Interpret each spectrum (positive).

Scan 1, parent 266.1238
71.0502 5 C4H7O+
73.0658 25 C4H9O+
101.0605 5 C5H9O2+
105.0376 7
115.0758 100 C6H11O2+
116.0791 7
120.0812 5
123.0480 24
131.0707 43 C6H11O3+
143.0706 57
144.0740 5
146.0274 6
213.1122 4
231.1225 9
Result: Tentative composition C10H20NO7+. Confidence 0.53. Retention 3.8 min.

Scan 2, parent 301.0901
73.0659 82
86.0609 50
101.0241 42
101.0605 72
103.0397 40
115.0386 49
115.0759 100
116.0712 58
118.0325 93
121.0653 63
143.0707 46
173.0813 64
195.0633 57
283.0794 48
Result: Small ions: 116.0712 C5H10NO2+, 115.0386 C5H7O3+, 103.0397 C4H7O3+, 101.0605 C5H9O2+, 101.0241 C4H5O3+, 86.0609 C4H8NO+, 73.0659 C4H9O+. Retention 3.9 min.

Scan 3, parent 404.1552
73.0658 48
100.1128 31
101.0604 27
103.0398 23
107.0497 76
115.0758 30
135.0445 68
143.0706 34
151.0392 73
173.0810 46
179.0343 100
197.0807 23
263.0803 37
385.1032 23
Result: Tentative formulas, best first: C17H26NO10+, score 0.74. If C17H26NO10+: peaks explained: 197.0807 C10H13O4+, 179.0343 C9H7O4+, 173.0810 C8H13O4+, 151.0392 C8H7O3+, 135.0445 C8H7O2+, 115.0758 C6H11O2+, 107.0497 C7H7O+, 103.0398 C4H7O3+, 101.0604 C5H9O2+, 73.0658 C4H9O+. Retention 3.9 min.

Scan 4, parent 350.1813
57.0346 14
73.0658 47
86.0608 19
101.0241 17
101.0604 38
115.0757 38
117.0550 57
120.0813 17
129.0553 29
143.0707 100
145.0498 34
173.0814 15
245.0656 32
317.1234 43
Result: Tentative formulas, best first: C15H28NO8+, score 0.60. If C15H28NO8+: fragment formulas: 173.0814 C8H13O4+, 145.0498 C6H9O4+, 129.0553 C6H9O3+, 117.0550 C5H9O3+, 115.0757 C6H11O2+, 101.0604 C5H9O2+, 101.0241 C4H5O3+, 73.0658 C4H9O+, 57.0346 C3H5O+. Retention 3.9 min.

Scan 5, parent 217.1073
57.0346 14 C3H5O+
71.0138 25 C3H3O2+
73.0658 100 C4H9O+
87.0449 17 C4H7O2+
89.0242 34 C3H5O3+
99.0448 15 C5H7O2+
101.0240 20 C4H5O3+
101.0604 38 C5H9O2+
103.0397 24 C4H7O3+
115.0394 20 C5H7O3+
117.0550 100 C5H9O3+
127.0395 15 C6H7O3+
145.0498 34 C6H9O4+
217.1073 35 C10H17O5+ (precursor)
Result: Tentative composition C10H17O5+. The call may need more than this one scan. Confidence 0.73. Retention 3.8 min.

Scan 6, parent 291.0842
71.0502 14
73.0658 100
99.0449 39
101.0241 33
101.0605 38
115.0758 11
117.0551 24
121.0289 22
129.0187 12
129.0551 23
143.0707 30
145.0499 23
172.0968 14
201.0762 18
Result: Small ions: 117.0551 C5H9O3+, 101.0605 C5H9O2+, 101.0241 C4H5O3+, 99.0449 C5H7O2+, 73.0658 C4H9O+, 71.0502 C4H7O+. Retention 3.8 min.

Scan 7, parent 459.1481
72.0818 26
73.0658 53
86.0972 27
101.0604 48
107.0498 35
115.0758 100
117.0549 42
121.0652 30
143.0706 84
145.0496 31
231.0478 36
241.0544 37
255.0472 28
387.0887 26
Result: Small ions: 117.0549 C5H9O3+, 107.0498 C7H7O+, 101.0604 C5H9O2+, 86.0972 C5H12N+, 73.0658 C4H9O+, 72.0818 C4H10N+. Possible markers: 86.0972 (leucine or isoleucine immonium). Retention 3.9 min.

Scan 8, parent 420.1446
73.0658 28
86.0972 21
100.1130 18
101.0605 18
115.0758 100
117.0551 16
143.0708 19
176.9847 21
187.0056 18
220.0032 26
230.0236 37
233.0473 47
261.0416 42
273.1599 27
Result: Small ions: 117.0551 C5H9O3+, 101.0605 C5H9O2+, 100.1130 C6H14N+, 86.0972 C5H12N+, 73.0658 C4H9O+. Possible markers: 86.0972 (leucine or isoleucine immonium). Retention 3.9 min.

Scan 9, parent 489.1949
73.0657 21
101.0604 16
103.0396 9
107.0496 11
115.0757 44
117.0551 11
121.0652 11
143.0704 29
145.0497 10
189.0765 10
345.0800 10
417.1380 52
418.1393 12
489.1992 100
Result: Small ions: 117.0551 C5H9O3+, 103.0396 C4H7O3+, 101.0604 C5H9O2+, 73.0657 C4H9O+. Retention 3.9 min.

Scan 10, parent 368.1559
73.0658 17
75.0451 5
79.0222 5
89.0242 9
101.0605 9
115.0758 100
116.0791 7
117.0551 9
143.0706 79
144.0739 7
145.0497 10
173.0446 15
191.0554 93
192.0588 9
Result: Small ions: 117.0551 C5H9O3+, 101.0605 C5H9O2+, 89.0242 C3H5O3+, 73.0658 C4H9O+. Retention 3.8 min.

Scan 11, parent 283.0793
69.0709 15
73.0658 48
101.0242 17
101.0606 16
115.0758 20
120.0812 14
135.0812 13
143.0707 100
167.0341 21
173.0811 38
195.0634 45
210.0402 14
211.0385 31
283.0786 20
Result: Small ions: 120.0812 C8H10N+, 101.0606 C5H9O2+, 101.0242 C4H5O3+, 73.0658 C4H9O+, 69.0709 C5H9+. Tentative formulas, best first: C11H16NaO7+, score 0.20. Retention 3.8 min.

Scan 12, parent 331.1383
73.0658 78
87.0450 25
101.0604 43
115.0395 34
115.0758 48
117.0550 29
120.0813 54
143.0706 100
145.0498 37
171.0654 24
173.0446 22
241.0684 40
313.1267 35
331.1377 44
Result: Small ions: 120.0813 C8H10N+, 117.0550 C5H9O3+, 115.0395 C5H7O3+, 101.0604 C5H9O2+, 87.0450 C4H7O2+, 73.0658 C4H9O+. Possible markers: 120.0813 (phenylalanine immonium). Retention 3.8 min.

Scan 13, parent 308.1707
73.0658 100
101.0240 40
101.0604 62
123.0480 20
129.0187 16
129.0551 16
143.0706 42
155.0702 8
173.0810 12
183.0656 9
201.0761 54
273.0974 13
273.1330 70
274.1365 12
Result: Small ions: 101.0604 C5H9O2+, 101.0240 C4H5O3+, 73.0658 C4H9O+. Tentative formulas, best first: C13H26NO7+, score 0.47. Retention 3.8 min.

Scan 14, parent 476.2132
73.0658 46 C4H9O+
100.1129 34
101.0606 41 C5H9O2+
107.0499 100 C7H7O+
115.0758 80 C6H11O2+
121.0651 37 C8H9O+
123.0445 36 C7H7O2+
143.0706 56
145.0497 38 C6H9O4+
151.0390 30 C8H7O3+
161.0234 57 C9H5O3+
197.0804 61 C10H13O4+
403.1212 30
459.1478 43
Result: Tentative composition C21H34NO11+. Confidence 0.53. Retention 3.8 min.

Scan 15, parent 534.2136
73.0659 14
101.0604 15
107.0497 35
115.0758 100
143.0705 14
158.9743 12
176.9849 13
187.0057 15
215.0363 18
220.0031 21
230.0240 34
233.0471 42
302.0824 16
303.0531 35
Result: Small ions: 101.0604 C5H9O2+, 73.0659 C4H9O+. Tentative formulas, best first: C25H37NNaO8S+, score 0.11. Retention 3.9 min.

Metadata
Organism: Fusarium fujikuroi
MS platform: Q Exactive
Treatment: conditioned medium of R. solanacearum ΔrmyA mutant (no ralsolamycin)
Material: culture extract
Medium: high-nitrogen ICI medium (60 mM NH4NO3)
Study: Fusarium
